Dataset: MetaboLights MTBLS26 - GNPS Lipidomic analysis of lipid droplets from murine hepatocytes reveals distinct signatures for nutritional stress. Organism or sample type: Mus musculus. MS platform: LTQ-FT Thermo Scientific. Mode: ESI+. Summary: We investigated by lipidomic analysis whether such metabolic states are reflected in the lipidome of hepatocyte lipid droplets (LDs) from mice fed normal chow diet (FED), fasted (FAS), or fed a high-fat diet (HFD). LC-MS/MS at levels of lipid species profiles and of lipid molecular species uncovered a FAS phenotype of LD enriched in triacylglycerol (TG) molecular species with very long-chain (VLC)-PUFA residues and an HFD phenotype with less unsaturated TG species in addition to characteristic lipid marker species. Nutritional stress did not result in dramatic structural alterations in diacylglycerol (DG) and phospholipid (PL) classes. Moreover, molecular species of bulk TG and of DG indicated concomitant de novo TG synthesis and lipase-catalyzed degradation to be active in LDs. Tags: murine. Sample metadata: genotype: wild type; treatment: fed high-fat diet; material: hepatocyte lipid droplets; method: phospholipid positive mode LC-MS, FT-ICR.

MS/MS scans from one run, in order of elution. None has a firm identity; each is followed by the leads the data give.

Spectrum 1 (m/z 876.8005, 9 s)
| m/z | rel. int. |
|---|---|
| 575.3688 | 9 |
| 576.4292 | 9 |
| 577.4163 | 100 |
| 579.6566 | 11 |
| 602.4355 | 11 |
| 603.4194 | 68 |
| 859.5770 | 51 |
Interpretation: Tentative composition C55H106NO6+. Much of the strong signal is not assigned to this ion.

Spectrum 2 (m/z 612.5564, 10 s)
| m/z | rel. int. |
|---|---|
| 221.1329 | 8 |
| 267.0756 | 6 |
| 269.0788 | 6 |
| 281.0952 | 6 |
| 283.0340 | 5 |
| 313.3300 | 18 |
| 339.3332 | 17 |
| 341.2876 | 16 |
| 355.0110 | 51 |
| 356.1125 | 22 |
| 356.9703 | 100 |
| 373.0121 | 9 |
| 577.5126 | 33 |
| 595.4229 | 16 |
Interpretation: Tentative composition C37H74NO5+. Much of the strong signal is not assigned to this ion.

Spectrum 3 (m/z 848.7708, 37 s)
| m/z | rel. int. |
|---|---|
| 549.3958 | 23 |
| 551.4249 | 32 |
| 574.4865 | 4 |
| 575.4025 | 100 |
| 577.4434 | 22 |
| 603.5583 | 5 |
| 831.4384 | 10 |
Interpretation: Tentative composition C53H102NO6+. Much of the strong signal is not assigned to this ion.

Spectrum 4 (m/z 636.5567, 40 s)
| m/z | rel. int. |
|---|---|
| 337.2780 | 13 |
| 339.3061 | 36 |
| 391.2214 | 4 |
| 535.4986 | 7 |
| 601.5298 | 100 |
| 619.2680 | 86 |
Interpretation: Tentative composition C39H74NO5+. Much of the strong signal is not assigned to this ion.

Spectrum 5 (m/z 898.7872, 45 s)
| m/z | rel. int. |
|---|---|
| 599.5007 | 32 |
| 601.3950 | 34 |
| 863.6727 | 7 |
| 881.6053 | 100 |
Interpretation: Tentative composition C57H104NO6+. Much of the strong signal is not assigned to this ion.

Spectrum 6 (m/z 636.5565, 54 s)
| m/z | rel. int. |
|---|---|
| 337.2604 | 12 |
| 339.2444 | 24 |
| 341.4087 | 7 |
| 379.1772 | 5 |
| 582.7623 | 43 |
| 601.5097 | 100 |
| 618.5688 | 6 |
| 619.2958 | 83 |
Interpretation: Tentative composition C39H74NO5+. This scan alone may not settle the call. Much of the strong signal is not assigned to this ion.

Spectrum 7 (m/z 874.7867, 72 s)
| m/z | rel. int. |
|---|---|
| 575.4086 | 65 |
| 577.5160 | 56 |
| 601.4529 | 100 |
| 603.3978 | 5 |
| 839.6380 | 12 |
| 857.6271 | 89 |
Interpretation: Tentative composition C55H104NO6+. Much of the strong signal is not assigned to this ion.

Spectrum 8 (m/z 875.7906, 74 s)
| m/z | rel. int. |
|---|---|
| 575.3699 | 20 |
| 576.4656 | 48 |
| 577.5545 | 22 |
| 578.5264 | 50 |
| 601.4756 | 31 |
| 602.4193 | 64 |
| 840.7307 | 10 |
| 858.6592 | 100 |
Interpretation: Tentative composition C55H104NO6+. What was isolated is the M+1 isotope of that ion.

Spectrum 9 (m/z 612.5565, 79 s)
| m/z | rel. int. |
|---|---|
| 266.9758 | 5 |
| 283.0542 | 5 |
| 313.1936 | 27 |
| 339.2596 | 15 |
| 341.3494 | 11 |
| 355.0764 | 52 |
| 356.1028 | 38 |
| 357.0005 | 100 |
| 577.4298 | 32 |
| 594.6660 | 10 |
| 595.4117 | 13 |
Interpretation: Tentative composition C37H74NO5+. This scan alone may not settle the call. Much of the strong signal is not assigned to this ion.

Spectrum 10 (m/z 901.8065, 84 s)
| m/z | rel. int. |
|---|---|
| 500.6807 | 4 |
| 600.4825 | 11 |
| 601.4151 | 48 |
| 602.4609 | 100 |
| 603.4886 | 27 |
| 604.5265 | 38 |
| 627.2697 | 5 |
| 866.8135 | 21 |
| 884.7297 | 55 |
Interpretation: Tentative composition C57H106NO6+. What was isolated is the M+1 isotope of that ion.

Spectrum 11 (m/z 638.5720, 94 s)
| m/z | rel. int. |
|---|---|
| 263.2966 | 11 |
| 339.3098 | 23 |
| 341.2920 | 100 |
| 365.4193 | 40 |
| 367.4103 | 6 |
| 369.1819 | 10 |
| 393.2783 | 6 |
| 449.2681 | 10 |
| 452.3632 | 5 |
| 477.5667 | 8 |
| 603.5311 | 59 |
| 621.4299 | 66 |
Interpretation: Tentative composition C39H76NO5+.
Peak assignments: 603.5311 C39H71O4+ (H2O + NH3 lost)

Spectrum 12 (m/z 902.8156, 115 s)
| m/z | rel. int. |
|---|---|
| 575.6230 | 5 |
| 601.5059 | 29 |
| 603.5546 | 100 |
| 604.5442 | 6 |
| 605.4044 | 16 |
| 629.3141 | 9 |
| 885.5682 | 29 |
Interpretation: Tentative composition C57H108NO6+.
Peak assignments: 603.5546 C36H75O6+

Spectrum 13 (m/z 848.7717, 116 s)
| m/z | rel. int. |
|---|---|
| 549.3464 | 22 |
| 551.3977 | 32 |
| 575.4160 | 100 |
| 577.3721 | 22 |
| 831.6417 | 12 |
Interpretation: Tentative composition C53H102NO6+. This scan alone may not settle the call. Much of the strong signal is not assigned to this ion.

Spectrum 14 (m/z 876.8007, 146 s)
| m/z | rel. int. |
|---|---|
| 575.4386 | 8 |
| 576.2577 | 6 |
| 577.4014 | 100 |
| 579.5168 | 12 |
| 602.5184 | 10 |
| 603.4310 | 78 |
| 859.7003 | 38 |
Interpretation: Tentative composition C55H106NO6+. Much of the strong signal is not assigned to this ion.

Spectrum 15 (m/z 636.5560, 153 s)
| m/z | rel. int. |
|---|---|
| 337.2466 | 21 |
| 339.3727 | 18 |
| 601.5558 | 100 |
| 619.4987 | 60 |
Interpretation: Tentative composition C39H74NO5+. This scan alone may not settle the call. Much of the strong signal is not assigned to this ion.

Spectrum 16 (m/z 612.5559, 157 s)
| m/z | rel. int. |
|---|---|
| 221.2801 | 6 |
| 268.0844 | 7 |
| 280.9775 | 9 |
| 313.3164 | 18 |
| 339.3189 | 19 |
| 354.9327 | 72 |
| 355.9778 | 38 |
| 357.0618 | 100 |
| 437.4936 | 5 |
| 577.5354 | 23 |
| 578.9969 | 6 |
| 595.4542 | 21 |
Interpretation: Tentative composition C37H74NO5+. This scan alone may not settle the call. Much of the strong signal is not assigned to this ion.

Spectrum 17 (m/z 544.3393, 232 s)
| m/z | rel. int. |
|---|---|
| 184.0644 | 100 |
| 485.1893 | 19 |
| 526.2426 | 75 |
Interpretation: Tentative composition C28H51NO7P+. This scan alone may not settle the call.

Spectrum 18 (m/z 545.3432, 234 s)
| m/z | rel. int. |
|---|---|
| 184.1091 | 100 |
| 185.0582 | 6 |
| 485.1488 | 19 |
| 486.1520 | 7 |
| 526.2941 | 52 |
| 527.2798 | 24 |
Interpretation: Tentative composition C28H51NO7P+. What was isolated is the M+1 isotope of that ion.

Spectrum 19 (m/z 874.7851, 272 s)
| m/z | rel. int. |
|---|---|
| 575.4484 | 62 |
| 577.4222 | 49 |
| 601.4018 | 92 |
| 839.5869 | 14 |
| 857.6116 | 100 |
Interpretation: Tentative composition C55H104NO6+. Much of the strong signal is not assigned to this ion.
